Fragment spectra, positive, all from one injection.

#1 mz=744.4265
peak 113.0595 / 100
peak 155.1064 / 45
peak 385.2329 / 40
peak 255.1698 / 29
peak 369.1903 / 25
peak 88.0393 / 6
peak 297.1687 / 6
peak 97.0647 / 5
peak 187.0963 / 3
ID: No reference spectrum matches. No formula scored well. Fragments with one fitting formula: 155.1064 C9H15O2+, 113.0595 C6H9O2+, 97.0647 C6H9O+, 88.0393 C3H6NO2+. tR 5.7 min.

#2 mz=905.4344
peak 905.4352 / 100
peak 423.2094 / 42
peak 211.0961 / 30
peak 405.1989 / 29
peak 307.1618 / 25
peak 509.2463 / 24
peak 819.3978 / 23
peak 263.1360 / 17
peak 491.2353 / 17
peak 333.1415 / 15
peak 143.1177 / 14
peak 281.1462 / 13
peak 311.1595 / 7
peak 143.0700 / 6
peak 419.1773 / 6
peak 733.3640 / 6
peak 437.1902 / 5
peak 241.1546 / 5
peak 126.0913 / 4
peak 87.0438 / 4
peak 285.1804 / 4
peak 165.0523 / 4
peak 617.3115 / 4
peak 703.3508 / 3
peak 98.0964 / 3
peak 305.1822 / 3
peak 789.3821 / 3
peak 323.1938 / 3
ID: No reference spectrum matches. No formula scored well. Fragments with one fitting formula: 143.1177 C7H15N2O+, 143.0700 C7H11O3+, 126.0913 C7H12NO+, 98.0964 C6H12N+, 87.0438 C4H7O2+. tR 5.5 min.

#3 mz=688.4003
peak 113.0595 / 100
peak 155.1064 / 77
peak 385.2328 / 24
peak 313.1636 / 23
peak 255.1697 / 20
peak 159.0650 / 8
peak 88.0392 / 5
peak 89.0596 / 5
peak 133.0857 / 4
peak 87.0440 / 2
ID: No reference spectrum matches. Ranked ion formulas (unconfirmed): C33H58N3O12+ (100% of fragment height). Fragments with one fitting formula: 159.0650 C7H11O4+, 155.1064 C9H15O2+, 113.0595 C6H9O2+, 88.0392 C3H6NO2+. tR 5.6 min.

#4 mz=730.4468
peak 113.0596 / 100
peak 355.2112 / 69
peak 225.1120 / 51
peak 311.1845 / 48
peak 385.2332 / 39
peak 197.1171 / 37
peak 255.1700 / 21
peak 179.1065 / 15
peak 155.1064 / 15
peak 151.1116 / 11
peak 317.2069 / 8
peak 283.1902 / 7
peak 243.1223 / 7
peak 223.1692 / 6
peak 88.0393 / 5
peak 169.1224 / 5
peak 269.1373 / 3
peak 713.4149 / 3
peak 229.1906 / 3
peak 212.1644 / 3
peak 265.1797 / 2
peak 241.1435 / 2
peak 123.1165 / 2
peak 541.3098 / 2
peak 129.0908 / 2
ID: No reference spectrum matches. Ranked ion formulas (unconfirmed): C36H64N3O12+ (98% of fragment height). Fragments with one fitting formula: 155.1064 C9H15O2+, 151.1116 C10H15O+, 113.0596 C6H9O2+, 88.0393 C3H6NO2+. tR 5.8 min.

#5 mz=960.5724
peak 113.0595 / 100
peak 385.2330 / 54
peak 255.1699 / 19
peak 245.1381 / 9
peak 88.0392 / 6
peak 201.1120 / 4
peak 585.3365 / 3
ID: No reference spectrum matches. No formula scored well. Fragments with one fitting formula: 113.0595 C6H9O2+, 88.0392 C3H6NO2+. tR 5.8 min.

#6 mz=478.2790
peak 390.1906 / 100 [C21H28NO6+ (loss of C5H12O)]
peak 155.1064 / 21 [C9H15O2+]
peak 220.1329 / 16 [C13H18NO2+]
peak 150.0547 / 4 [C8H8NO2+]
peak 190.0855 / 3
ID: Best ion formula, uncertain: C26H40NO7+. (p = 0.72). tR 5.7 min.

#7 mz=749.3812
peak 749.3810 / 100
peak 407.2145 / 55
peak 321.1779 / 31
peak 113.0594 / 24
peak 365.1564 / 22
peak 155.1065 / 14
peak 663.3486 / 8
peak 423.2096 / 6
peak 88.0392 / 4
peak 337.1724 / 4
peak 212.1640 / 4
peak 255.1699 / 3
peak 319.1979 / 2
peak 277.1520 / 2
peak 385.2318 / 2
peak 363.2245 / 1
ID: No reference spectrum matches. No formula scored well. Fragments with one fitting formula: 155.1065 C9H15O2+, 113.0594 C6H9O2+, 88.0392 C3H6NO2+. tR 5.7 min.

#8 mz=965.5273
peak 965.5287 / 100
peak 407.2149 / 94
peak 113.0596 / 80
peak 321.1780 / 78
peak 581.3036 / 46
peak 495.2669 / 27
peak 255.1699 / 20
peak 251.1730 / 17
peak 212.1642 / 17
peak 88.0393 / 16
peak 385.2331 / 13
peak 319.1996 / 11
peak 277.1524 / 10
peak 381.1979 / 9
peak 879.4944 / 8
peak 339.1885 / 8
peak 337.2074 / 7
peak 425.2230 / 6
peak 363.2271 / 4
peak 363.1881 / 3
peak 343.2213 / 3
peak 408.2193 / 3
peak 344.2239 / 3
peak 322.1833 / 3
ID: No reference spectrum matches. No formula scored well. Fragments with one fitting formula: 113.0596 C6H9O2+, 88.0393 C3H6NO2+. tR 5.8 min.

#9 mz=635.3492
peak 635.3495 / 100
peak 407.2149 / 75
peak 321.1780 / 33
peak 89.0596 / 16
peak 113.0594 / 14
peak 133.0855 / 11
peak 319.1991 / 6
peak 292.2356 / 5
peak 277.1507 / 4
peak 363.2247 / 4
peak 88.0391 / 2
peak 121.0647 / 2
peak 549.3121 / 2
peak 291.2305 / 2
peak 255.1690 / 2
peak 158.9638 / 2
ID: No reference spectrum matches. No formula scored well. Fragments with one fitting formula: 133.0855 C6H13O3+, 113.0594 C6H9O2+, 89.0596 C4H9O2+. tR 5.6 min.

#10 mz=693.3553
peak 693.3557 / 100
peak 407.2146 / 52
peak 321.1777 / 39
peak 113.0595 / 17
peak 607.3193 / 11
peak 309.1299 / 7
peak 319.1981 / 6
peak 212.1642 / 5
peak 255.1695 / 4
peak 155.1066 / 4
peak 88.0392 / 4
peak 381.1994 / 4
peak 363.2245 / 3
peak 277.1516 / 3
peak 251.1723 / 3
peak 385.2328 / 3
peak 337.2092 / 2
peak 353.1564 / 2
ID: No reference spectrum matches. No formula scored well. Fragments with one fitting formula: 155.1066 C9H15O2+, 113.0595 C6H9O2+, 88.0392 C3H6NO2+. tR 5.6 min.

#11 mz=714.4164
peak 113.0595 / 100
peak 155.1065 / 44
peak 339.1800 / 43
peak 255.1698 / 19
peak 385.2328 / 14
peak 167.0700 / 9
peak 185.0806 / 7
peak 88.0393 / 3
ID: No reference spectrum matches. Ranked ion formulas (unconfirmed): C35H60N3O12+ (100% of fragment height). Fragments with one fitting formula: 155.1065 C9H15O2+, 113.0595 C6H9O2+. tR 5.8 min.

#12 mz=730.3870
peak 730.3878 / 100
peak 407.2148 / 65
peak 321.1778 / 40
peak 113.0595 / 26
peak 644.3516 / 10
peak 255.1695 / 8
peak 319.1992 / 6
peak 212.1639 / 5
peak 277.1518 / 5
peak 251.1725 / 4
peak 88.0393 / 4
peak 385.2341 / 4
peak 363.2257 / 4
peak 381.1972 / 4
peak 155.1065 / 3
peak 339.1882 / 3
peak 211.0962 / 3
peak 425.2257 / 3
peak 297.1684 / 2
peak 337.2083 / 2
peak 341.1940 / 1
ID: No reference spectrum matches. No formula scored well. Fragments with one fitting formula: 113.0595 C6H9O2+, 88.0393 C3H6NO2+. tR 5.6 min.

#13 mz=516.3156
peak 155.1065 / 100 [C9H15O2+]
peak 113.0595 / 28 [C6H9O2+]
peak 327.1796 / 18 [C17H27O6+]
peak 127.0752 / 5 [C7H11O2+]
peak 173.0807 / 5 [C8H13O4+]
peak 241.1430 / 4
ID: [M+NH4]+ of C26H42O9; best candidate, uncertain: Pseudomonic acid D, CC(=CC(=O)OCCCCC=CCCC(=O)O)CC1OCC(CC2OC2C(C)C(C)O)C(O)C1O. (p = 0.70). tR 5.7 min.
Chance of each structure for C26H42O9 [M+NH4]+: 70% Pseudomonic acid D, CC(=CC(=O)OCCCCC=CCCC(=O)O)CC1OCC(CC2OC2C(C)C(C)O)C(O)C1O | 30% other

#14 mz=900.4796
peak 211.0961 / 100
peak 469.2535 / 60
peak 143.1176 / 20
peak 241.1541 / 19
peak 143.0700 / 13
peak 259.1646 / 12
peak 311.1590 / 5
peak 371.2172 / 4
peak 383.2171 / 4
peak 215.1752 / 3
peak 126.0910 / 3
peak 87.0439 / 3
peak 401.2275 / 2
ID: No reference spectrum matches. No formula scored well. Fragments with one fitting formula: 143.1176 C7H15N2O+, 143.0700 C7H11O3+. tR 5.5 min.

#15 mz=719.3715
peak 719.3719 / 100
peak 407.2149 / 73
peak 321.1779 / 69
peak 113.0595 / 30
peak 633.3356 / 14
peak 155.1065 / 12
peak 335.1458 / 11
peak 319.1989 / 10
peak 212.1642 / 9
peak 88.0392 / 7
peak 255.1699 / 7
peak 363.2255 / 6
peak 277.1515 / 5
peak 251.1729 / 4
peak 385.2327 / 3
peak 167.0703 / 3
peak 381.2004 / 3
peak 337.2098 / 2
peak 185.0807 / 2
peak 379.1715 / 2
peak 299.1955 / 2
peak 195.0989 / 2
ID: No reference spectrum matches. No formula scored well. Fragments with one fitting formula: 155.1065 C9H15O2+, 113.0595 C6H9O2+, 88.0392 C3H6NO2+. tR 5.8 min.

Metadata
Organism: Homo sapiens
Instrument: Q Exactive
Study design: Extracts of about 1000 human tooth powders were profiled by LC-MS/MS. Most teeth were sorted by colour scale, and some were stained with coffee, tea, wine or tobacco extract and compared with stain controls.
Material: tooth powder
Extract: methanol-water (1:1)
Clinical group: no disease reported
Method: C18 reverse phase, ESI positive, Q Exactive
Project: phase2 1000 teeth
Accession: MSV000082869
